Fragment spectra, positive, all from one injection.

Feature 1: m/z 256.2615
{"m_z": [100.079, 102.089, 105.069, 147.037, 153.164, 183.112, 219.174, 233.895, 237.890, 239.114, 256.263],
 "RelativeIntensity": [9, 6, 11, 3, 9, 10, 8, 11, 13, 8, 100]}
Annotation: Tentative composition C16H34NO+. A better scan would help confirm this. It comes off at 7.1 min.

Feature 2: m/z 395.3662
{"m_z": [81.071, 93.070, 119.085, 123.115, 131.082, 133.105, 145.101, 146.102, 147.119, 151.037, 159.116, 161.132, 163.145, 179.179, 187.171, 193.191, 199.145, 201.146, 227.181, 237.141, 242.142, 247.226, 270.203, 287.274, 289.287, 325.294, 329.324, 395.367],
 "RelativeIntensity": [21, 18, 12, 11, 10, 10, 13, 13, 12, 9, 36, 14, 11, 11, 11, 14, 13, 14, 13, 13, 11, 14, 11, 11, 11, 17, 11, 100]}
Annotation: Tentative composition C29H47+. A better scan would help confirm this. It comes off at 7.2 min.

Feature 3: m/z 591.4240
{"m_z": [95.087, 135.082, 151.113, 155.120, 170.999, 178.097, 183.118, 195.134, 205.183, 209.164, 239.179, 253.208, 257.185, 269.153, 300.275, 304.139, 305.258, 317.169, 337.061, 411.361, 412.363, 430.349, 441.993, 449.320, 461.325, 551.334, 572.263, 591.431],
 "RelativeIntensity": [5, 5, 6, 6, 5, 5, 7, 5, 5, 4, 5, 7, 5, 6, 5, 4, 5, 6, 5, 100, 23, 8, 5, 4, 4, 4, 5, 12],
 "label": ["C7H11+", "C9H11O+", "C10H15O+", "", "", "", "C14H15+", "", "", "", "C18H23+", "", "", "C18H21O2+", "", "", "", "", "", "C29H47O+", "", "", "", "", "C28H45O5+", "", "", "precursor"]}
Annotation: Ion C35H59O7+, likely [M+H]+ of C35H58O7; structure open. A better scan would help confirm this. Confidence 0.75. It comes off at 7.3 min.
Chance of each structure for C35H58O7 [M+H]+: CCC(CCC(C)C1CCC2C3C(=O)C=C4CC(OC5OC(CO)C(O)C(O)C5O)CCC4(C)C3CCC12C)C(C)C (33%); none of these (67%)

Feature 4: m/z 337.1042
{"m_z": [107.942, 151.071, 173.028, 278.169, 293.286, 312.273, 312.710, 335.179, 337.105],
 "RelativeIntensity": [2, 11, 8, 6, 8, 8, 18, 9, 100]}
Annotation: Ion formula C18H18NaO5+; adduct and structure open. This ion alone may not settle the call. It comes off at 7.3 min.

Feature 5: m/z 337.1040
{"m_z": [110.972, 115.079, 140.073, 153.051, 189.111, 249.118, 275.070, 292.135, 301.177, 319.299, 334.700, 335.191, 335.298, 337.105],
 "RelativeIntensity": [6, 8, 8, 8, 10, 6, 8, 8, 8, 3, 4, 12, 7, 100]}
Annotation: Ion formula C18H18NaO5+; adduct and structure open. This ion alone may not settle the call. It comes off at 7.3 min.

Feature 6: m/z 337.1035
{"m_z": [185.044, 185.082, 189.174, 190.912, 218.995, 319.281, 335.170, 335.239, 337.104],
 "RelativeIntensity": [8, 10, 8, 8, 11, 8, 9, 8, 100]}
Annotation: Ion formula C18H18NaO5+; adduct and structure open. This ion alone may not settle the call. It comes off at 7.4 min.

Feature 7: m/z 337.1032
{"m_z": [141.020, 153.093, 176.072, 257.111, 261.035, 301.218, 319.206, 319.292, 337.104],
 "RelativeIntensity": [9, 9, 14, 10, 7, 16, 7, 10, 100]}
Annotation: Ion formula C18H18NaO5+; adduct and structure open. This ion alone may not settle the call. It comes off at 7.4 min.

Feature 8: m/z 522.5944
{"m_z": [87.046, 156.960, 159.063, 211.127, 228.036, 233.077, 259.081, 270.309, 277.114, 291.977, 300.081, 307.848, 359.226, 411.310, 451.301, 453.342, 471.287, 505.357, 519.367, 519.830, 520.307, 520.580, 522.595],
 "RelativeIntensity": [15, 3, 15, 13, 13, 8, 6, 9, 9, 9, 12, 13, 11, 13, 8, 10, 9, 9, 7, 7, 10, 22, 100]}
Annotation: Tentative composition C36H76N+. A better scan would help confirm this. It comes off at 7.6 min.

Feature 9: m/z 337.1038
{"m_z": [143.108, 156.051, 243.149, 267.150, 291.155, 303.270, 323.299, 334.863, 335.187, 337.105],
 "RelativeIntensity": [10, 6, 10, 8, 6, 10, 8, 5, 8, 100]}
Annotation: Tentative composition C18H18NaO5+. This ion alone may not settle the call. It comes off at 7.6 min.

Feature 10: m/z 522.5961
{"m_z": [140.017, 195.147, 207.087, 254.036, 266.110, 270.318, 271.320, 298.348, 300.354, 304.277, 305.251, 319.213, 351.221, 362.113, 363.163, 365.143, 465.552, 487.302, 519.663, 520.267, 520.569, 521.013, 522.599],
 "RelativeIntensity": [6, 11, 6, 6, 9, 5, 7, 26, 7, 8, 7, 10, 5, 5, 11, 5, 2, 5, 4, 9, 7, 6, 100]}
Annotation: Tentative composition C36H76N+. It comes off at 7.7 min.

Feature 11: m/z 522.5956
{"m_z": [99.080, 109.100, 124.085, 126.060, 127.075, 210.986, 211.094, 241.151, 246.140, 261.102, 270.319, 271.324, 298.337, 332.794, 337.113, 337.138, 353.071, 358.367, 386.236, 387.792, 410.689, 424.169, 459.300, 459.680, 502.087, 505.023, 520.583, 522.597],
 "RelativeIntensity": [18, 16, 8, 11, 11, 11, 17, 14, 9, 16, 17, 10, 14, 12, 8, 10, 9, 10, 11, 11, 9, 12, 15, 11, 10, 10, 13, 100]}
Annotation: Tentative composition C36H76N+. It comes off at 7.7 min.

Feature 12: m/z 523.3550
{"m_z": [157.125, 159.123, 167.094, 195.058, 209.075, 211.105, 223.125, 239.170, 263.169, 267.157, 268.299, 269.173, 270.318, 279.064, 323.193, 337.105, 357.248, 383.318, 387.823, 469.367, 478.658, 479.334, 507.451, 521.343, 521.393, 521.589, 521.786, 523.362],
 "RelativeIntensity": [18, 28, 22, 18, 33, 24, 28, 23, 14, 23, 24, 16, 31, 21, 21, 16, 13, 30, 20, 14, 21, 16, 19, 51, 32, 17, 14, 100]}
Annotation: Tentative composition C28H52NaO7+. This ion alone may not settle the call. It comes off at 7.7 min.

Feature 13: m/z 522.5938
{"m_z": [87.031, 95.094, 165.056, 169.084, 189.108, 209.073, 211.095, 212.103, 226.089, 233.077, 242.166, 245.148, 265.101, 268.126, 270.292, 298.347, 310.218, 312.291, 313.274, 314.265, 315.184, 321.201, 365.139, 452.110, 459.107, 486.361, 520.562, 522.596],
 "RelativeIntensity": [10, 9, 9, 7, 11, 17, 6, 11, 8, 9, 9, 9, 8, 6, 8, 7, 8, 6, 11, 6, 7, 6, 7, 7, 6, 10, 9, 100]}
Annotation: Tentative composition C36H76N+. A better scan would help confirm this. It comes off at 7.7 min.

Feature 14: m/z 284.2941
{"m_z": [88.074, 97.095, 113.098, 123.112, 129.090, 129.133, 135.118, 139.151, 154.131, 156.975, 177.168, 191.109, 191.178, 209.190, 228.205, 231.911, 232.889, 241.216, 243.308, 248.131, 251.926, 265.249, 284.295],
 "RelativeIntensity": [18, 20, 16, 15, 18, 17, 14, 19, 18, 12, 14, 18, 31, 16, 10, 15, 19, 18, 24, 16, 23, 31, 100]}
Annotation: Tentative composition C18H38NO+. Some main peaks are unassigned, so the spectrum may be mixed. It comes off at 7.8 min.

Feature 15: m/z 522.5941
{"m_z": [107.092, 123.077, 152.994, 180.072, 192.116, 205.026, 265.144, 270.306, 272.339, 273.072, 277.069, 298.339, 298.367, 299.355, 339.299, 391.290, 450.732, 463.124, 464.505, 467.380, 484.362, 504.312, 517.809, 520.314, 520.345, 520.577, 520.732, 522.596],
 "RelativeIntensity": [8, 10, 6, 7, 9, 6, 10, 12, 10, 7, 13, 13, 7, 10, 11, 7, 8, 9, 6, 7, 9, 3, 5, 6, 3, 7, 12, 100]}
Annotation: Tentative composition C36H76N+. A better scan would help confirm this. It comes off at 7.8 min.

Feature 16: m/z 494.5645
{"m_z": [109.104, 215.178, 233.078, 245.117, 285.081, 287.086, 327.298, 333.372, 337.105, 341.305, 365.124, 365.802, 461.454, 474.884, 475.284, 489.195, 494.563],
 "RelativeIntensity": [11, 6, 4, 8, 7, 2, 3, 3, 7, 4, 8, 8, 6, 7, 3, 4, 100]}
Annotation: Tentative composition C34H72N+. A better scan would help confirm this. It comes off at 7.9 min.

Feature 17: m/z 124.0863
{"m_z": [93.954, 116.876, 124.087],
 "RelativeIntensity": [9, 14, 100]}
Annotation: Tentative composition C6H10N3+. It comes off at 8.3 min.

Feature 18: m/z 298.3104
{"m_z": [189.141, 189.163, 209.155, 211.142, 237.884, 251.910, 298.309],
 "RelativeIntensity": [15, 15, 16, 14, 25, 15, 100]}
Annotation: Tentative composition C19H40NO+. It comes off at 8.3 min.

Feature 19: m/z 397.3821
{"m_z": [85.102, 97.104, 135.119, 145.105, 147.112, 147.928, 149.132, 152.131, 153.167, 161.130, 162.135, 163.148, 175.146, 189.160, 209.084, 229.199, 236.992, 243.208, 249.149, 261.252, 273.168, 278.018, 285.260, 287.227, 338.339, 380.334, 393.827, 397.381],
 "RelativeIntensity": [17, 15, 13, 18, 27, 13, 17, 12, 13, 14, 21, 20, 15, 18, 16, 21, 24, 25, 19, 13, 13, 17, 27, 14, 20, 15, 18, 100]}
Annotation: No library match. No formula scored well. Small ions: 135.119 C10H15+, 85.102 C6H13+. It comes off at 8.4 min.

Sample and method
Mass spectrometer: maXis
Method: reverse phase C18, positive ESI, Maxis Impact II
Run type: blank
Data set: Lululemon clothes study
